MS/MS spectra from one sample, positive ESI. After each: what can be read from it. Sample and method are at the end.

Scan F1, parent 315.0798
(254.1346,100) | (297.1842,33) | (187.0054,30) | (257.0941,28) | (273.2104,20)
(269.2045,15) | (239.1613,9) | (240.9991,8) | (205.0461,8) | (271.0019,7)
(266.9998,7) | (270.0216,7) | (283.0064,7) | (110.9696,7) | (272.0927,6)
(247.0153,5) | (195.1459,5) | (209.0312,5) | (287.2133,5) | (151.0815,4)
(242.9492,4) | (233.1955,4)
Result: The ion is C10H16N2NaO8+. This ion alone may not settle the call. It comes off at 125 s.

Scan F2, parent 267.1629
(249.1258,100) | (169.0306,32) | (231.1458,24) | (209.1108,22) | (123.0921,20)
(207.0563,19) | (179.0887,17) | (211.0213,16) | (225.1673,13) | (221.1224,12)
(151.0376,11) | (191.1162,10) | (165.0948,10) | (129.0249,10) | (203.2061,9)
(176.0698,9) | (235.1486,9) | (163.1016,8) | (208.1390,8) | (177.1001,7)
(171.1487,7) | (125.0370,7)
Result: Losses from the precursor: C2H6O to 221.1224. Low-mass fragments fit 123.0921 C7H11N2+. It comes off at 428 s.

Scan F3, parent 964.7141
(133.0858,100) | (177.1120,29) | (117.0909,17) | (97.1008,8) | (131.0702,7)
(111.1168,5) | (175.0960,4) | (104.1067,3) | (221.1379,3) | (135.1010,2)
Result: Likely formula C48H98O17 ([M+NH4]+, ion C48H102NO17+). Class: Organooxygen compounds. It comes off at 553 s.
Peak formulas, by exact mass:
- 97.1008 C7H13+
- 111.1168 C8H15+
- 117.0909 C6H13O2+
- 131.0702 C6H11O3+
- 133.0858 C6H13O3+
- 177.1120 C8H17O4+
Candidates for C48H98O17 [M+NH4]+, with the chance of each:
- CCCCCCCCCCCCCCCCOCCOCCOCCOCCOCCOCCOCCOCCOCCOCCOCCOCCOCCOCCOCCOCCO 47%
- something else 53%

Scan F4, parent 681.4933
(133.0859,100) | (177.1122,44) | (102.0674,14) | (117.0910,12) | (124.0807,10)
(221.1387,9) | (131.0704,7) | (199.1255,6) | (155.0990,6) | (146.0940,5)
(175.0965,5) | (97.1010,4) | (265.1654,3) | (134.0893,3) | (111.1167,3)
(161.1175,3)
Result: Low-mass fragments fit 133.0859 C6H13O3+, 131.0704 C6H11O3+, 117.0910 C6H13O2+. Commonly read as 133.0859 (polyethylene glycol unit), though other structures fit. It comes off at 608 s.

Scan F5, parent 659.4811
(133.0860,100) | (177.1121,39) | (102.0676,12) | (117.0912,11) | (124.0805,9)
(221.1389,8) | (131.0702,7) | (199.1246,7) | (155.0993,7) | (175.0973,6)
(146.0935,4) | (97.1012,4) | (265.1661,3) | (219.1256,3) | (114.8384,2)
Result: Low-mass fragments fit 133.0860 C6H13O3+, 131.0702 C6H11O3+, 117.0912 C6H13O2+. Commonly read as 133.0860 (polyethylene glycol unit), though other structures fit. It comes off at 618 s.

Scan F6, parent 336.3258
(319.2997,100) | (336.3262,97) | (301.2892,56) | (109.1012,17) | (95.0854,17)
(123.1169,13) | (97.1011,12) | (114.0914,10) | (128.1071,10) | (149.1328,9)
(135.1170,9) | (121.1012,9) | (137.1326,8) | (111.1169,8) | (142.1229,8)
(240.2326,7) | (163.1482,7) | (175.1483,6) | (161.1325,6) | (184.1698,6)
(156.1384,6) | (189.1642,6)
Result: A weak lead: FA 22:2 amide, C22H41NO, [M+H]+. It comes off at 742 s.
Peak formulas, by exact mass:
- 95.0854 C7H11+
- 97.1011 C7H13+
- 109.1012 C8H13+
- 111.1169 C8H15+
- 114.0914 C6H12NO+
- 121.1012 C9H13+
- 123.1169 C9H15+
- 128.1071 C7H14NO+
- 135.1170 C10H15+
- 137.1326 C10H17+ loss of C12H25NO
- 142.1229 C8H16NO+ loss of C14H26
- 149.1328 C11H17+ loss of C11H25NO
- 156.1384 C9H18NO+ loss of C13H24
- 161.1325 C12H17+ loss of C10H25NO
- 163.1482 C12H19+ loss of C10H23NO
- 175.1483 C13H19+ loss of C9H23NO
- 184.1698 C11H22NO+ loss of C11H20
- 240.2326 C15H30NO+ loss of C7H12
- 301.2892 C22H37+ loss of H2O + NH3
- 319.2997 C22H39O+ loss of NH3
- 336.3262 precursor

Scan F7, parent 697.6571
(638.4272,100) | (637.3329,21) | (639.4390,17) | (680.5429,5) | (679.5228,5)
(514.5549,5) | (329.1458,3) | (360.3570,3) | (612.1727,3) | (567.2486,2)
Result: The ion is C44H86N2NaO2+. This ion alone may not settle the call. Much of the strong signal is not assigned to this ion. It comes off at 833 s.

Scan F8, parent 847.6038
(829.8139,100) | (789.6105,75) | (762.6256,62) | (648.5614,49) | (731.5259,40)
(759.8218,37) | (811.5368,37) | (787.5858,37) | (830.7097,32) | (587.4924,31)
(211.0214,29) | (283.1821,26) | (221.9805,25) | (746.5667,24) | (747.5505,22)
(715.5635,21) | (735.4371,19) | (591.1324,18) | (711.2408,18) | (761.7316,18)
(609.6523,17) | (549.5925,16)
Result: Losses from the precursor: C2H4O2 to 787.5858, C5H8O4 to 715.5635. It comes off at 938 s.

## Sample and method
Species: Homo sapiens
Acquired on: LTQ Velos ETD
Sample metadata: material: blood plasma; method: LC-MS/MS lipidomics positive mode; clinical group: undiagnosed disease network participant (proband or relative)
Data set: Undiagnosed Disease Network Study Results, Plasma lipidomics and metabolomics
